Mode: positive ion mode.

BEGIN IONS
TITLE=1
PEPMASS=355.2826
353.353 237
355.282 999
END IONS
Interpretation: Best ion formula, uncertain: C21H39O4+. A better scan would help confirm this. RT = 6.6 min
